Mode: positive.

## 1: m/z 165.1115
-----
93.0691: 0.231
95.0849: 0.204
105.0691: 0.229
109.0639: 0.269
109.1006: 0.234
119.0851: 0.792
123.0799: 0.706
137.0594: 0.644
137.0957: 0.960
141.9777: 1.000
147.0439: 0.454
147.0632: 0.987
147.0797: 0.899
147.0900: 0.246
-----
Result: The ion is C7H17O4+. A better scan would help confirm this. Retention 107 s.

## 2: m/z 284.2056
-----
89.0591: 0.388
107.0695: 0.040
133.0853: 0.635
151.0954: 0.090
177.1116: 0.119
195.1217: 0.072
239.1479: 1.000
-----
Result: Neutral losses: C2H7N to 239.1479. Tentatively 3,6,9,12,15-Pentaoxaheptadecan-1-ol, CCOCCOCCOCCOCCOCCO (C12H26O6, [M+NH4]+). Class: Organooxygen compounds. Estimated probability 0.54. Retention 129 s.
Possible structures for C12H26O6 [M+NH4]+ (probability): 3,6,9,12,15-Pentaoxaheptadecan-1-ol, CCOCCOCCOCCOCCOCCO (54%); other (46%)

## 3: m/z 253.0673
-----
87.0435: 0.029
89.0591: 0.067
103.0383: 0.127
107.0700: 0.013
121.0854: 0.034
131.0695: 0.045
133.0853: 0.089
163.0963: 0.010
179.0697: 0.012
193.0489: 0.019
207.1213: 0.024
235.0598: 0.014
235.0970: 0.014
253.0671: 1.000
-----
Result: C10H14NaO6+; most likely C10H14O6 as [M+Na]+. No structure assigned. Estimated probability 0.83. Retention 133 s.

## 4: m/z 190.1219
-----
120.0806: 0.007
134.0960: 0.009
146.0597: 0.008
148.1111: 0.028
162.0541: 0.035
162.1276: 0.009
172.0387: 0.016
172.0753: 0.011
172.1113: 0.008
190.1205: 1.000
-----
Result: Neutral losses: H2O to 172.1113, CO to 162.1276, C2H2O to 148.1111. The ion is C12H16NO+. Estimated probability 0.92. Retention 143 s.

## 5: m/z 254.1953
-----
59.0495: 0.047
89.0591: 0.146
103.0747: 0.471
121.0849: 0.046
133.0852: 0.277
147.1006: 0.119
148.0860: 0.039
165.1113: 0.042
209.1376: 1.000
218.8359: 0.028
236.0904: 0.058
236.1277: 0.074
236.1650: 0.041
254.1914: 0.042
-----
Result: Neutral losses: C2H7N to 209.1376. C11H28NO5+; most likely C11H24O5 as [M+NH4]+. No structure assigned. Class: Organooxygen compounds. Estimated probability 0.76. Retention 145 s.
Possible structures for C11H24O5 [M+NH4]+ (probability): 1-[2-[2-(2-ethoxyethoxy)ethoxy]ethoxy]-2-methoxyethane, CCOCCOCCOCCOCCOC (21%); other (79%)

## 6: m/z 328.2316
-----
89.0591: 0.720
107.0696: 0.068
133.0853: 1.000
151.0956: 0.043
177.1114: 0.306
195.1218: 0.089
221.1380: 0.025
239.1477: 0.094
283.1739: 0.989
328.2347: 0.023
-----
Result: Neutral losses: C2H7N to 283.1739. C14H34NO7+; most likely C14H30O7 as [M+NH4]+. No structure assigned. Class: Organooxygen compounds. Estimated probability 0.90. Retention 155 s.
Possible structures for C14H30O7 [M+NH4]+ (probability): CCOCCOCCOCCOCCOCCOCCO (61%); other (39%)

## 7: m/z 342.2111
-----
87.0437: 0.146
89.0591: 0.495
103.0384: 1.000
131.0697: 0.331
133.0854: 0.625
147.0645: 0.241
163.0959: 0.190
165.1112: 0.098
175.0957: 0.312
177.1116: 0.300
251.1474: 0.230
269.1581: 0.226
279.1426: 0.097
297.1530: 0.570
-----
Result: Neutral losses: C2H7N to 297.1530, C3H9NO2 to 251.1474. [M+NH4]+ of C14H28O8; a weak lead is CCOC(=O)COCCOCCOCCOCCOCCO or something close to it. Estimated probability 0.51. Retention 160 s.
Possible structures for C14H28O8 [M+NH4]+ (probability): CCOC(=O)COCCOCCOCCOCCOCCO (42%); other (58%)

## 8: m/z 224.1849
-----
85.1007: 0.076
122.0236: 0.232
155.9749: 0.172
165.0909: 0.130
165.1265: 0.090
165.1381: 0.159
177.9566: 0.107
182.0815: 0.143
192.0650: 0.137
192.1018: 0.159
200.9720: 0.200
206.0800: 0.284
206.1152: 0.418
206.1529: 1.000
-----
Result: Fragments with one fitting formula: 165.1381 C10H17N2+. Retention 162 s.

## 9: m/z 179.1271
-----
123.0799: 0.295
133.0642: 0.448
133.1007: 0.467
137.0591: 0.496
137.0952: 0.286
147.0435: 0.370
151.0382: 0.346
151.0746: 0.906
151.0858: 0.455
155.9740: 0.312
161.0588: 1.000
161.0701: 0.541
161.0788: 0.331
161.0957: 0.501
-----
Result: No confident match or formula. Retention 166 s.

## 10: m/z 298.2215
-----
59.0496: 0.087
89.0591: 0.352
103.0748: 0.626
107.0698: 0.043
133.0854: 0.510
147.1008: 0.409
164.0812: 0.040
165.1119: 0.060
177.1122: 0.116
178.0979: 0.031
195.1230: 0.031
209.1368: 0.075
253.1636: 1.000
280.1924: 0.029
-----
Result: Neutral losses: C2H7N to 253.1636. Tentative composition C13H32NO6+. Estimated probability 0.57. Retention 179 s.

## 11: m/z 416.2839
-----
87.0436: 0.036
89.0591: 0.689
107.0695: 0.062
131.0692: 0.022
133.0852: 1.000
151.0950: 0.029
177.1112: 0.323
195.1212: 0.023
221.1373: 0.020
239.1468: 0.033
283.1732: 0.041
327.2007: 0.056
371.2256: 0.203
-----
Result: Neutral losses: C2H7N to 371.2256. C18H42NO9+; most likely C18H38O9 as [M+NH4]+. No structure assigned. Class: Organooxygen compounds. Estimated probability 0.84. Retention 187 s.
Possible structures for C18H38O9 [M+NH4]+ (probability): 3,6,9,12,15,18,21,24-octaoxahexacosan-1-ol, CCOCCOCCOCCOCCOCCOCCOCCOCCO (41%); other (59%)

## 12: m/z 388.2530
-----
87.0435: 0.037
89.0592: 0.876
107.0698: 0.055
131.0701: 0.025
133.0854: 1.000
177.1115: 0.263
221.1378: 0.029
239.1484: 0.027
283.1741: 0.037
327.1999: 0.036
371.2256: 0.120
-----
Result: Neutral losses: NH3 to 371.2256. [M+NH4]+ of C16H34O9, probably Octaethylene glycol, OCCOCCOCCOCCOCCOCCOCCOCCO. Class: Organooxygen compounds. Estimated probability 0.89. Retention 191 s.
Possible structures for C16H34O9 [M+NH4]+ (probability): Octaethylene glycol, OCCOCCOCCOCCOCCOCCOCCOCCO (89%); other (11%)

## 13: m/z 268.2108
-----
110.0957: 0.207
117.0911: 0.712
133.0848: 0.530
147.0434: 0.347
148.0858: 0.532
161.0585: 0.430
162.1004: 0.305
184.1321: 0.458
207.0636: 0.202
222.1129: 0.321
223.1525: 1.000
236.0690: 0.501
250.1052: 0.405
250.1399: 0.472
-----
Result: Neutral losses: C2H7N to 223.1525. Tentative composition C12H30NO5+. A better scan would help confirm this. Retention 194 s.

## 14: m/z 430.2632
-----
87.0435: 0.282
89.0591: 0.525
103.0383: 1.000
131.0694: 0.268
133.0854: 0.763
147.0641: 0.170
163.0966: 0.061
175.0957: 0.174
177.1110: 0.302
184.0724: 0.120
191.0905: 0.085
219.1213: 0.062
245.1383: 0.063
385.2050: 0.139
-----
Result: Neutral losses: C2H7N to 385.2050. Tentatively CCOC(=O)COCCOCCOCCOCCOCCOCCOCCO (C18H36O10, [M+NH4]+). Class: Carboxylic acids and derivatives. Estimated probability 0.68. Retention 198 s.
Possible structures for C18H36O10 [M+NH4]+ (probability): CCOC(=O)COCCOCCOCCOCCOCCOCCOCCO (68%); COC(=O)CCOCCOCCOCCOCCOCCOCCOCCO (5%); other (27%)

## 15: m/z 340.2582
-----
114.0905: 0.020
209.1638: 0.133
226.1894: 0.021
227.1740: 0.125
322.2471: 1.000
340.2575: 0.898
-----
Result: Neutral losses: H2O to 322.2471. [M+H]+ of C18H33N3O3, probably O=C1CCCCCNC(=O)CCCCCNC(=O)CCCCCN1. Class: Lactams. Estimated probability 0.75. Retention 201 s.
Possible structures for C18H33N3O3 [M+H]+ (probability): O=C1CCCCCNC(=O)CCCCCNC(=O)CCCCCN1 (75%); other (25%)

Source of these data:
Source given for the study: environmental samples
Mass spectrometer: LTQ Orbitrap Elite
This injection: setting: coastal air; material: aerosol; site: Border Field; latitude and longitude as deposited: 32.54 N, 117.12 W; method: LC-MS/MS positive mode, LTQ Orbitrap Elite
Project: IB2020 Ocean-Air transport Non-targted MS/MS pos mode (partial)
